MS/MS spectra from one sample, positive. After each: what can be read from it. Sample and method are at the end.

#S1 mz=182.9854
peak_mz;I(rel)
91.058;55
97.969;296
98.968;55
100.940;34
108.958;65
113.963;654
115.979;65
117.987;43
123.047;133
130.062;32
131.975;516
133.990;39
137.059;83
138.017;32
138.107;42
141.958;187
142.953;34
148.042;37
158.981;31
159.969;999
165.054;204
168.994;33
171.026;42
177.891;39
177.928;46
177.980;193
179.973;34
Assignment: Likely inorganic or metal-containing ion. Estimated probability 0.80. RT = 0.9 min

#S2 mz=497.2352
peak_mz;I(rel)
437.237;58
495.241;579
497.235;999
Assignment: Ion formula probably C20H42KO11+. This ion alone may not settle the call. RT = 0.9 min

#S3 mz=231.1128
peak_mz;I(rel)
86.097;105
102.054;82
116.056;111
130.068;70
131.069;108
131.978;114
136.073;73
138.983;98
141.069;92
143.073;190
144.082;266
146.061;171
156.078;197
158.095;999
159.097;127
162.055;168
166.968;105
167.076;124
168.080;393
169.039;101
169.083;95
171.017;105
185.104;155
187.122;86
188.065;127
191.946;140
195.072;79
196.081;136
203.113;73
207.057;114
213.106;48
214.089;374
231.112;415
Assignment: Composition C13H15N2O2+; not identified further. RT = 0.8 min

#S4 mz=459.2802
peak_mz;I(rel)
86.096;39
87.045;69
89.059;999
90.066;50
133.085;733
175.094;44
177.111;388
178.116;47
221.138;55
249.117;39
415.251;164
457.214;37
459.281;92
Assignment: [M+H]+ of C20H42O11, probably decaethylene glycol, OCCOCCOCCOCCOCCOCCOCCOCCOCCOCCO. A better scan would help confirm this. Estimated probability 0.77. RT = 0.8 min.
Peaks: 459.281: C20H43O11+ (precursor); 221.138: C10H21O5+ (piece *CCOCCOCCOCCOCCO); 177.111: C8H17O4+ (piece *CCOCCOCCOCCO); 89.059: C4H9O2+ (piece *CCOCCO); 87.045: C4H7O2+
Candidates for C20H42O11 [M+H]+, with the chance of each: decaethylene glycol, OCCOCCOCCOCCOCCOCCOCCOCCOCCOCCO, p=0.77; other, p=0.23

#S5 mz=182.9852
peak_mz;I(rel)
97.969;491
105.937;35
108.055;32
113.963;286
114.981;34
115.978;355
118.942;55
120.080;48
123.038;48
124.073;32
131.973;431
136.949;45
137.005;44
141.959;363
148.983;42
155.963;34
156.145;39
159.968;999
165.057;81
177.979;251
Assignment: Likely inorganic or metal-containing ion. Estimated probability 0.80. RT = 0.9 min

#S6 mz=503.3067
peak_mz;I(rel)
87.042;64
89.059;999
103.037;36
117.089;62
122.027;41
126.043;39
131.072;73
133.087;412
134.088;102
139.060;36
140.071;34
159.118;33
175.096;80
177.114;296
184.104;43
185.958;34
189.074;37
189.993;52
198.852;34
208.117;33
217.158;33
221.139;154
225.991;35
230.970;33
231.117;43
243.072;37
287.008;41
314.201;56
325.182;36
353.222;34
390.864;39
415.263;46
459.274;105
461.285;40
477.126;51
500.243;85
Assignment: [M+H]+ of C22H46O12, probably undecaethylene glycol, OCCOCCOCCOCCOCCOCCOCCOCCOCCOCCOCCO. A better scan would help confirm this. Estimated probability 0.79. RT = 0.8 min.
Peaks: 231.117: C18H15+; 221.139: C10H21O5+ (piece *CCOCCOCCOCCOCCO); 175.096: C8H15O4+; 133.087: C6H13O3+ (piece *CCOCCOCCO); 89.059: C4H9O2+ (piece *CCOCCO)
Candidates for C22H46O12 [M+H]+, with the chance of each: undecaethylene glycol, OCCOCCOCCOCCOCCOCCOCCOCCOCCOCCOCCO, p=0.79; other, p=0.21

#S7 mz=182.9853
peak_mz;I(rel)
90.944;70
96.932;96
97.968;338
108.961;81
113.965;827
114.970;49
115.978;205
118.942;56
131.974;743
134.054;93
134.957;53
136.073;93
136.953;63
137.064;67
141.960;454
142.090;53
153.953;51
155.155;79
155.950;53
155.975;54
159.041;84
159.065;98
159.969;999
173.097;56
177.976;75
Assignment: Likely inorganic or metal-containing ion. Estimated probability 0.80. RT = 0.9 min

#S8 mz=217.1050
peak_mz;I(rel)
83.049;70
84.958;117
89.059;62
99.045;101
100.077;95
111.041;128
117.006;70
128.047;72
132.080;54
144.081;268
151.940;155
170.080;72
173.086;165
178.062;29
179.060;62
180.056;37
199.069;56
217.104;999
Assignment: Ion formula probably C9H14N4NaO+. A better scan would help confirm this. RT = 0.8 min

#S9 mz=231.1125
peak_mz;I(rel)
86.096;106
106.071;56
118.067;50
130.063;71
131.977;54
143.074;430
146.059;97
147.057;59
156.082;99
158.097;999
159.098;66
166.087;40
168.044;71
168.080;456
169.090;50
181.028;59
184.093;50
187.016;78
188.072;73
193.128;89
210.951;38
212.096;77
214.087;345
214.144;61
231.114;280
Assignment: Likely formula C13H14N2O2 ([M+H]+, ion C13H15N2O2+). A better scan would help confirm this. Estimated probability 0.76. RT = 0.8 min.
Peaks: 231.114: C13H15N2O2+ (precursor); 214.087: C13H12NO2+ (loss of NH3); 168.080: C12H10N+ (loss of CH5NO2); 168.044: C11H6NO+ (loss of C2H9NO); 166.087: C9H12NO2+ (loss of C4H3N); 158.097: C11H12N+ (loss of C2H3NO2); 143.074: C10H9N+•
Candidates for C13H14N2O2 [M+H]+, with the chance of each: Tetrahydroharman-3-carboxylic acid, CC1NC(C(=O)O)Cc2c1[nH]c1ccccc21, p=0.33; other, p=0.67

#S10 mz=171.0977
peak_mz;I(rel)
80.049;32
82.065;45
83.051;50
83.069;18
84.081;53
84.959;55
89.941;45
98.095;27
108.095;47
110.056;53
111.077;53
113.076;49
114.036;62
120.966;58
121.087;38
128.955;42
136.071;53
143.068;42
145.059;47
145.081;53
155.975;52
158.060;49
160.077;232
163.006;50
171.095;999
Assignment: Losses from the precursor: C2H4O2 to 111.077. RT = 0.8 min

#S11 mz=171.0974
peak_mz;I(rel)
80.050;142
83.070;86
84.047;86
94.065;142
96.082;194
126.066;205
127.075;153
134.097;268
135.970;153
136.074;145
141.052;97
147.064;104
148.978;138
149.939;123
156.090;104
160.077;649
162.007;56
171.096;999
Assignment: Fragments with one fitting formula: 126.066 C5H8N3O+, 80.050 C5H6N+. RT = 0.8 min

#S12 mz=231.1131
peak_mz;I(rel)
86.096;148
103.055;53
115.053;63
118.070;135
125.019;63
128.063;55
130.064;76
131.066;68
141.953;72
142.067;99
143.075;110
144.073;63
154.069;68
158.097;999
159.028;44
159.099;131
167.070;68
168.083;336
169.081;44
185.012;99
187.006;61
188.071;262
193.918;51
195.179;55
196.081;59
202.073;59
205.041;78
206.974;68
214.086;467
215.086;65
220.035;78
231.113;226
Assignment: Likely formula C13H14N2O2 ([M+H]+, ion C13H15N2O2+). A better scan would help confirm this. Estimated probability 0.76. RT = 0.8 min.
Peaks: 231.113: C13H15N2O2+ (precursor); 214.086: C13H12NO2+ (loss of NH3); 188.071: C11H10NO2+ (loss of C2H5N); 158.097: C11H12N+ (loss of C2H3NO2); 103.055: C8H7+
Candidates for C13H14N2O2 [M+H]+, with the chance of each: Tetrahydroharman-3-carboxylic acid, CC1NC(C(=O)O)Cc2c1[nH]c1ccccc21, p=0.33; other, p=0.67

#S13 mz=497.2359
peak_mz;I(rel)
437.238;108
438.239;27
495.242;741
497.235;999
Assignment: Composition C20H42KO11+; not identified further. This ion alone may not settle the call. RT = 0.9 min

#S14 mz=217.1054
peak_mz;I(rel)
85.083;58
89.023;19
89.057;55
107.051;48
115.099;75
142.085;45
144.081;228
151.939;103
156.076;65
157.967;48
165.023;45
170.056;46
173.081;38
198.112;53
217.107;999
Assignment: Ion formula probably C9H14N4NaO+. A better scan would help confirm this. RT = 0.9 min

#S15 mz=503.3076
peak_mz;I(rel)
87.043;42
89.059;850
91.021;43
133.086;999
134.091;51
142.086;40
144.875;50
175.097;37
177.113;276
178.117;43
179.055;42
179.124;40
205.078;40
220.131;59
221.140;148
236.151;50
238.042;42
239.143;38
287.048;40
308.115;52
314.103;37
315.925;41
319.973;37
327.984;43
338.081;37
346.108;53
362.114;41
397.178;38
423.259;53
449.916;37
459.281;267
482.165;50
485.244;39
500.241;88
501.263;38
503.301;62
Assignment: [M+H]+ of C22H46O12, probably undecaethylene glycol, OCCOCCOCCOCCOCCOCCOCCOCCOCCOCCOCCO. Class: Organooxygen compounds. A better scan would help confirm this. Estimated probability 0.79. RT = 0.8 min.
Peaks: 503.301: C22H47O12+ (precursor); 459.281: C20H43O11+ (loss of C2H4O); 423.259: C20H39O9+ (loss of C2H8O3); 179.055: C6H11O6+; 177.113: C8H17O4+ (piece *CCOCCOCCOCCO); 133.086: C6H13O3+ (piece *CCOCCOCCO); 89.059: C4H9O2+ (piece *CCOCCO)
Candidates for C22H46O12 [M+H]+, with the chance of each: undecaethylene glycol, OCCOCCOCCOCCOCCOCCOCCOCCOCCOCCOCCO, p=0.79; other, p=0.21

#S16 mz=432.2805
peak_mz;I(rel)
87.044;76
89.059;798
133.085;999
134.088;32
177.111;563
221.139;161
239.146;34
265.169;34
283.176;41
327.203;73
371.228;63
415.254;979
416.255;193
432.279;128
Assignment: [M+NH4]+ of C18H38O10, probably Nonaethylene glycol, OCCOCCOCCOCCOCCOCCOCCOCCOCCO. Class: Organooxygen compounds. Estimated probability 0.86. RT = 0.8 min.
Peaks: 432.279: C18H42NO10+ (precursor); 415.254: C18H39O10+ (loss of NH3); 371.228: C16H35O9+ (piece *OCCOCCOCCOCCOCCOCCOCCOCCO); 283.176: C12H27O7+ (piece *OCCOCCOCCOCCOCCOCCO); 221.139: C10H21O5+ (piece *CCOCCOCCOCCOCCO); 177.111: C8H17O4+ (piece *CCOCCOCCOCCO); 133.085: C6H13O3+ (piece *CCOCCOCCO); 89.059: C4H9O2+ (piece *CCOCCO); 87.044: C4H7O2+
Candidates for C18H38O10 [M+NH4]+, with the chance of each: Nonaethylene glycol, OCCOCCOCCOCCOCCOCCOCCOCCOCCO, p=0.86; other, p=0.14

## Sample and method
Organism: Homo sapiens
Acquired on: maXis
Sample: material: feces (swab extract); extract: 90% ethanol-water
Study: AMG Veg 500 09222016
Repository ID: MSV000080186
